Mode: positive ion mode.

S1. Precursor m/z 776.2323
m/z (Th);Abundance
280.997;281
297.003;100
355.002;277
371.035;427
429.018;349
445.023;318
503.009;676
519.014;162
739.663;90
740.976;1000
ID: Likely siloxane background ion. This scan alone may not settle the call. Estimated probability 0.93. Retention time: 13.7 min.

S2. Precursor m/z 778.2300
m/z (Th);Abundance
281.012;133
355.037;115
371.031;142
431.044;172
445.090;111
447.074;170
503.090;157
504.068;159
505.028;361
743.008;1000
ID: Likely siloxane background ion. This scan alone may not settle the call. Estimated probability 0.93. Retention time: 13.7 min.

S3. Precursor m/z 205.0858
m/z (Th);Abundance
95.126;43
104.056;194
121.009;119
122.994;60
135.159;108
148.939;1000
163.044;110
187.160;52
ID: Best ion formula, uncertain: C12H13O3+. This scan alone may not settle the call. Much of the strong signal is not assigned to this ion. Retention time: 13.8 min.

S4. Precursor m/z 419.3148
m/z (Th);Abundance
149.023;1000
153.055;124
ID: Assigned ions: 153.055 C8H9O3+, 149.023 C8H5O3+. Ion C26H43O4+, likely [M+H]+ of C26H42O4; structure open. Class: Benzene and substituted derivatives. Estimated probability 0.80. Retention time: 13.9 min.
Candidates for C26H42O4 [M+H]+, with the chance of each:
  Diisononyl phthalate, CC(C)CCCCCCOC(=O)c1ccccc1C(=O)OCCCCCCC(C)C: 0.07
  Octyl decyl phthalate, CCCCCCCCCCOC(=O)c1ccccc1C(=O)OCCCCCCCC: 0.05
  Dinonyl phthalate, CCCCCCCCCOC(=O)c1ccccc1C(=O)OCCCCCCCCC: 0.04
  Di(2-nonyl) phthalate, CCCCCCCC(C)OC(=O)c1ccccc1C(=O)OC(C)CCCCCCC: 0.03
  something else: 0.81

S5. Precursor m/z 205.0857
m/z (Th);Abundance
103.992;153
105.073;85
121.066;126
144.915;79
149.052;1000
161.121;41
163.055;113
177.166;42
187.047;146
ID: Best ion formula, uncertain: C12H13O3+. Much of the strong signal is not assigned to this ion. Retention time: 13.9 min.

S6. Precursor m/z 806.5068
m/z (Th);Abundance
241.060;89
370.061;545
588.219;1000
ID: Best ion formula, uncertain: C48H69N3NaO6+. This scan alone may not settle the call. Retention time: 14.0 min.

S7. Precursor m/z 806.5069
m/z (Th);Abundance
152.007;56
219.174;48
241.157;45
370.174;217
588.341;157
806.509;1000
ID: Assigned ions: 370.174 C18H25N3NaO4+, 241.157 C15H22NaO+, 219.174 C15H23O+, 152.007 C3H3N3NaO3+. [M+Na]+ of C48H69N3O6; a weak lead is CC(C)Cc1cc(Cn2c(=O)n(Cc3cc(CC(C)C)c(O)c(C(C)(C)C)c3)c(=O)n(Cc3cc(CC(C)C)c(O)c(C(C)(C)C)c3)c2=O)cc(C(C)(C)C)c1O or something close to it. Class: Benzene and substituted derivatives. Estimated probability 0.51. Retention time: 14.2 min.
Candidates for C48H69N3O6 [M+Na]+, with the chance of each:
  Irganox 3114, CC(C)(C)c1cc(Cn2c(=O)n(Cc3cc(C(C)(C)C)c(O)c(C(C)(C)C)c3)c(=O)n(Cc3cc(C(C)(C)C)c(O)c(C(C)(C)C)c3)c2=O)cc(C(C)(C)C)c1O: 0.30
  CC(C)Cc1cc(Cn2c(=O)n(Cc3cc(CC(C)C)c(O)c(C(C)(C)C)c3)c(=O)n(Cc3cc(CC(C)C)c(O)c(C(C)(C)C)c3)c2=O)cc(C(C)(C)C)c1O: 0.03
  something else: 0.67

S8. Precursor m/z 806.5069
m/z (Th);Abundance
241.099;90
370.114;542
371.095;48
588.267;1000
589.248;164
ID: Best ion formula, uncertain: C48H69N3NaO6+. This scan alone may not settle the call. Much of the strong signal is not assigned to this ion. Retention time: 14.2 min.

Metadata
Organism: Homo sapiens
Mass spectrometer: LTQ Velos ETD
Study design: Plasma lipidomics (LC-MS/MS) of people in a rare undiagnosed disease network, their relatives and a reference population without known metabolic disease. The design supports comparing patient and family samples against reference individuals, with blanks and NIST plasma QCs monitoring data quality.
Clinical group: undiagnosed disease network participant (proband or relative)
Method: LC-MS/MS lipidomics positive mode
Material: blood plasma
Project: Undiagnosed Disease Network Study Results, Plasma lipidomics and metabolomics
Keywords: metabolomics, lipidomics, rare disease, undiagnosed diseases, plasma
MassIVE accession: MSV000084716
